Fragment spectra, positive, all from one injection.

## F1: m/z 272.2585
s, > 40 %: 272.2585 [precursor]
m, 10–40 %: 87.0443 [C4H7O2+], 186.2219 [C12H28N+ (loss of C4H6O2)]
w, ≤ 10 %: 83.0860, 114.0916, 132.1028, 154.1308, 175.0169, 183.1175, 207.8451, 219.1393, 237.1480, 254.2116, 255.1592
What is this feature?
[M]+ of C16H34NO2; probably 3-carboxypropyl-decyl-dimethylazanium, CCCCCCCCCC[N+](C)(C)CCCC(=O)O or a near isomer. Class: Fatty Acyls. Retention time: 7.8 min.
Candidates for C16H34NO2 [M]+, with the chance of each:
3-carboxypropyl-decyl-dimethylazanium, CCCCCCCCCC[N+](C)(C)CCCC(=O)O: 0.75
none of these: 0.25

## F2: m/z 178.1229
s, > 40 %: 119.0493 [C8H7O+ (loss of C3H9N)], 178.1229 [precursor]
m, 10–40 %: 91.0544 [C7H7+ (loss of C4H9NO)]
What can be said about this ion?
Ion formula C11H16NO+; adduct and structure open. Retention time: 7.8 min.

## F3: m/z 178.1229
s, > 40 %: 119.0493 [C8H7O+ (loss of C3H9N)], 178.1229 [precursor]
m, 10–40 %: 91.0544 [C7H7+ (loss of C4H9NO)]
What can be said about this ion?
Ion formula C11H16NO+; adduct and structure open. Retention time: 7.9 min.

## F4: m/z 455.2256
s, > 40 %: 455.2258 [precursor]
m, 10–40 %: 211.0949 [C9H16NaO4+], 267.1207 [C12H20NaO5+]
w, ≤ 10 %: 125.0965 [C8H13O+], 189.1132 [C9H17O4+], 192.9575, 245.1389 [C12H21O5+]
What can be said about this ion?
Tentative composition C21H36NaO9+. Retention time: 7.9 min.

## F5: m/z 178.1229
s, > 40 %: 119.0493 [C8H7O+ (loss of C3H9N)], 178.1229 [precursor]
m, 10–40 %: 91.0544 [C7H7+ (loss of C4H9NO)]
Best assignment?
Ion formula C11H16NO+; adduct and structure open. Retention time: 8.0 min.

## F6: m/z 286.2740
s, > 40 %: 286.2744 [precursor]
m, 10–40 %: 101.0599 [C5H9O2+], 186.2219 [C12H28N+]
w, ≤ 10 %: 93.0697 [C7H9+], 200.9729
Which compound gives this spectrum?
Likely formula C17H35NO2 ([M+H]+, ion C17H36NO2+). Retention time: 8.0 min.

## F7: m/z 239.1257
s, > 40 %: 239.1258 [precursor]
m, 10–40 %: 163.0753
w, ≤ 10 %: 81.0705 [C6H9+], 84.9603, 89.0598 [C4H9O2+], 95.0858 [C7H11+], 99.0445 [C5H7O2+], 105.0337 [C7H5O+], 107.0857 [C8H11+], 109.1012 [C8H13+], 110.0963, 119.0857 [C9H11+], 119.8870, 121.1014 [C9H13+], 133.0857 [C6H13O3+], 147.0805 [C10H11O+ (loss of CH9NaO3)], 147.1168 [C11H15+ (loss of H5NaO4)], 221.1167, 221.1525
What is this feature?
Likely formula C11H20O4 ([M+Na]+, ion C11H20NaO4+). This ion alone may not settle the call. Retention time: 8.0 min.

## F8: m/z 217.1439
s, > 40 %: 97.1014 [C7H13+], 125.0963 [C8H13O+ (loss of C3H8O3)], 217.1438 [precursor]
m, 10–40 %: 83.0858 [C6H11+], 107.0857 [C8H11+], 135.0806 [C9H11O+ (loss of C2H10O3)], 153.0912 [C9H13O2+ (loss of C2H8O2)], 171.1382 [C10H19O2+ (loss of CH2O2)]
w, ≤ 10 %: 79.0545 [C6H7+], 81.0702 [C6H9+], 91.0544, 93.0700 [C7H9+], 109.1012, 111.0443, 111.0806, 117.0704, 143.1070, 155.0704 [C8H11O3+ (loss of C3H10O)], 171.1019 [C9H15O3+ (loss of C2H6O)], 173.0812 [C8H13O4+ (loss of C3H8)], 189.1123 [C9H17O4+ (loss of C2H4)], 199.1329
Which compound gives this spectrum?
Tentatively azelaic acid monoethyl ester, CCOC(=O)CCCCCCCC(=O)O or a related isomer (C11H20O4, [M+H]+). Retention time: 8.0 min.
Candidates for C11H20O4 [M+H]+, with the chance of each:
azelaic acid monoethyl ester, CCOC(=O)CCCCCCCC(=O)O: 0.46
Undecanedioic acid, O=C(O)CCCCCCCCCC(=O)O: 0.03
none of these: 0.51

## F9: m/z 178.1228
s, > 40 %: 178.1229 [precursor]
m, 10–40 %: 91.0544 [C7H7+ (loss of C4H9NO)], 119.0493 [C8H7O+ (loss of C3H9N)]
What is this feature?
Ion formula C11H16NO+; adduct and structure open. Retention time: 8.1 min.
Candidates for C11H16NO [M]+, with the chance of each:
trimethyl(phenacyl)azanium, C[N+](C)(C)CC(=O)c1ccccc1: 0.28
(2-formylphenyl)methyl-trimethylazanium, C[N+](C)(C)Cc1ccccc1C=O: 0.18
[(E)-2-(4-hydroxyphenyl)ethenyl]-trimethylazanium, C[N+](C)(C)C=Cc1ccc(O)cc1: 0.13
trimethyl-(4-methylbenzoyl)azanium, Cc1ccc(C(=O)[N+](C)(C)C)cc1: 0.05
none of these: 0.36

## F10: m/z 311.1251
s, > 40 %: 311.1243 [precursor]
m, 10–40 %: 95.0854 [C7H11+], 232.1146
What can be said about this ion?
Likely formula C14H24O5 ([M+K]+, ion C14H24KO5+). This ion alone may not settle the call. Retention time: 8.1 min.

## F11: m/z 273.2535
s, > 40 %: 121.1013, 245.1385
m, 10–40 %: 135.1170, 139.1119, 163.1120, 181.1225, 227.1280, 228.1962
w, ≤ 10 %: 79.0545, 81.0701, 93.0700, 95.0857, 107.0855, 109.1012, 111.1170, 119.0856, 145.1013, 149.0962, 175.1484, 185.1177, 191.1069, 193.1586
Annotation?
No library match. Formula: undetermined. Neutral losses: C2H7N to 228.1962. Low-mass fragments fit 111.1170 C8H15+, 95.0857 C7H11+, 81.0701 C6H9+. Retention time: 8.1 min.

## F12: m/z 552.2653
s, > 40 %: 155.0705 [C8H11O3+]
m, 10–40 %: 87.0442 [C4H7O2+], 173.0810 [C8H13O4+], 191.0917 [C8H15O5+], 259.1179 [C12H19O6+], 277.1279 [C12H21O7+], 345.1560 [C16H25O8+]
w, ≤ 10 %: 89.0599, 98.9128, 105.0547 [C4H9O3+], 147.8568, 185.9328, 241.1072 [C12H17O5+], 314.0850, 363.1657 [C16H27O9+], 421.6973, 447.3465, 450.5289
Identity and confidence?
Likely CC(O)CC(=O)OC(C)CC(=O)OC(C)CC(=O)OC(C)CC(=O)OC(C)CC(=O)OC(C)CC(=O)O (C24H38O13, [M+NH4]+). Class: Carboxylic acids and derivatives. Retention time: 8.1 min.
Candidates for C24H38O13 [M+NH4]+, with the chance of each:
CC(O)CC(=O)OC(C)CC(=O)OC(C)CC(=O)OC(C)CC(=O)OC(C)CC(=O)OC(C)CC(=O)O: 0.76
none of these: 0.24

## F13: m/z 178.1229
s, > 40 %: 119.0493 [C8H7O+ (loss of C3H9N)], 178.1229 [precursor]
m, 10–40 %: 91.0544 [C7H7+ (loss of C4H9NO)]
Best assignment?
Ion formula C11H16NO+; adduct and structure open. Retention time: 8.2 min.

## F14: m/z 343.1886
s, > 40 %: 83.0858 [C6H11+], 98.9843 [H4O4P+], 101.0963 [C6H13O+], 143.0106 [C2H8O5P+], 243.0995 [C8H20O6P+]
m, 10–40 %: 89.0598 [C4H9O2+], 125.0000 [C2H6O4P+], 199.0732 [C6H16O5P+], 343.1891 [precursor]
w, ≤ 10 %: 105.0337, 145.1226, 163.0753, 169.0265 [C4H10O5P+], 187.0369 [C4H12O6P+], 225.0892, 299.1613
What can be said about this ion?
Tentatively bis(2-butoxyethyl) 2-hydroxyethyl phosphate, CCCCOCCOP(=O)(OCCO)OCCOCCCC (C14H31O7P, [M+H]+). Class: Organic phosphoric acids and derivatives. Retention time: 8.2 min.
Candidates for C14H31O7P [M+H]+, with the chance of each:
bis(2-butoxyethyl) 2-hydroxyethyl phosphate, CCCCOCCOP(=O)(OCCO)OCCOCCCC: 0.63
CCCCOCCOCCOP(=O)(O)OCCOCCCC (in silico): 0.05
none of these: 0.32

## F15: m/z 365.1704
s, > 40 %: 365.1701 [precursor]
m, 10–40 %: 146.9820 [C2H5NaO4P+], 247.0707 [C8H17NaO5P+], 265.0814 [C8H19NaO6P+]
w, ≤ 10 %: 141.0885 [C6H14NaO2+], 164.9923 [C2H7NaO5P+], 203.0436, 221.0560 [C6H15NaO5P+], 240.1420, 265.0549, 301.2520, 321.1444 [C12H27NaO6P+ (loss of C2H4O)]
Annotation?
Likely bis(2-butoxyethyl) 2-hydroxyethyl phosphate, CCCCOCCOP(=O)(OCCO)OCCOCCCC (C14H31O7P, [M+Na]+). Class: Organic phosphoric acids and derivatives. Retention time: 8.2 min.
Candidates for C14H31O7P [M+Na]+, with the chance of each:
bis(2-butoxyethyl) 2-hydroxyethyl phosphate, CCCCOCCOP(=O)(OCCO)OCCOCCCC: 0.74
none of these: 0.26

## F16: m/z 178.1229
s, > 40 %: 119.0494 [C8H7O+ (loss of C3H9N)], 178.1229 [precursor]
m, 10–40 %: 91.0544 [C7H7+ (loss of C4H9NO)]
What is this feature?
Ion formula C11H16NO+; adduct and structure open. Retention time: 8.3 min.

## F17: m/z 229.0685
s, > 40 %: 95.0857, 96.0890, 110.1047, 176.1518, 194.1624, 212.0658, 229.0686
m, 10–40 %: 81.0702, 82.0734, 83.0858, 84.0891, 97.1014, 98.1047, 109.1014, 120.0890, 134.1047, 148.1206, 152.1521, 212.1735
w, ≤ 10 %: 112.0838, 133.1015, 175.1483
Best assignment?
Tentative composition C14H13OS+. Retention time: 8.3 min.

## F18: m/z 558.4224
s, > 40 %: 117.0912 [C6H13O2+], 175.1328 [C9H19O3+]
m, 10–40 %: 233.1762
w, ≤ 10 %: 89.0599, 101.0964, 115.0752 [C6H11O2+], 236.8802, 277.2813, 353.0151, 408.7136, 447.3451, 541.3909
Identity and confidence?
Tentatively PPG (9), CC(O)COC(C)COC(C)COC(C)COC(C)COC(C)COC(C)COC(C)COC(C)CO (C27H56O10, [M+NH4]+). Class: Organooxygen compounds. Retention time: 8.3 min.
Candidates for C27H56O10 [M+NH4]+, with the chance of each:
PPG (9), CC(O)COC(C)COC(C)COC(C)COC(C)COC(C)COC(C)COC(C)COC(C)CO: 0.66
none of these: 0.34

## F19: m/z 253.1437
s, > 40 %: 109.0287 [C6H5O2+], 161.0965 [C11H13O+ (loss of C3H8O3)], 189.0915 [C12H13O2+ (loss of C2H8O2)], 225.1128 [C12H17O4+ (loss of C2H4)]
m, 10–40 %: 91.0545 [C7H7+], 97.0287 [C5H5O2+], 107.0494 [C7H7O+], 111.0807 [C7H11O+], 133.1014 [C10H13+], 143.0859 [C11H11+], 171.0808 [C12H11O+ (loss of C2H10O3)], 179.1071 [C11H15O2+ (loss of C3H6O2)], 207.1022 [C12H15O3+ (loss of C2H6O)]
w, ≤ 10 %: 93.0702 [C7H9+], 95.0494 [C6H7O+], 95.0858 [C7H11+], 97.0652 [C6H9O+], 105.0702 [C8H9+], 117.0702 [C9H9+], 119.0856 [C9H11+], 123.0442 [C7H7O2+], 145.0652
What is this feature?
Likely formula C14H20O4 ([M+H]+, ion C14H21O4+). Retention time: 8.4 min.
Candidates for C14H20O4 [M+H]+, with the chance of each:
ethyl 7-(3,5-dioxocyclopenten-1-yl)heptanoate, CCOC(=O)CCCCCCC1=CC(=O)CC1=O: 0.08
CCOC(=O)CCCCCCC1C(=O)C=CC1=O (in silico): 0.08
none of these: 0.84

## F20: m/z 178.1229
s, > 40 %: 119.0494 [C8H7O+ (loss of C3H9N)], 178.1230 [precursor]
m, 10–40 %: 91.0544 [C7H7+ (loss of C4H9NO)]
Annotation?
Ion formula C11H16NO+; adduct and structure open. Retention time: 8.4 min.

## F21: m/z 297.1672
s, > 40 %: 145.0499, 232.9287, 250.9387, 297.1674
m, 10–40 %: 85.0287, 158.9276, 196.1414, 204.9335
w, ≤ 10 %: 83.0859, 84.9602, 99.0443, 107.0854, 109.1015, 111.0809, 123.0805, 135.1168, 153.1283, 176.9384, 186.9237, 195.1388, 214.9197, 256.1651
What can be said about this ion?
Reads as inorganic or metal-containing ion. Retention time: 8.5 min.

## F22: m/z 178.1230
s, > 40 %: 119.0493 [C8H7O+ (loss of C3H9N)], 178.1229 [precursor]
m, 10–40 %: 91.0544 [C7H7+ (loss of C4H9NO)]
What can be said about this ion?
Ion formula C11H16NO+; adduct and structure open. Retention time: 8.5 min.
Candidates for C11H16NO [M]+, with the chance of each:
trimethyl(phenacyl)azanium, C[N+](C)(C)CC(=O)c1ccccc1: 0.28
(2-formylphenyl)methyl-trimethylazanium, C[N+](C)(C)Cc1ccccc1C=O: 0.18
[(E)-2-(4-hydroxyphenyl)ethenyl]-trimethylazanium, C[N+](C)(C)C=Cc1ccc(O)cc1: 0.13
trimethyl-(4-methylbenzoyl)azanium, Cc1ccc(C(=O)[N+](C)(C)C)cc1: 0.05
none of these: 0.36

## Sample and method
Mass spectrometer: Q-Exactive
Sample: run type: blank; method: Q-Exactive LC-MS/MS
Dataset: DOM Scripps Pier - 02162016
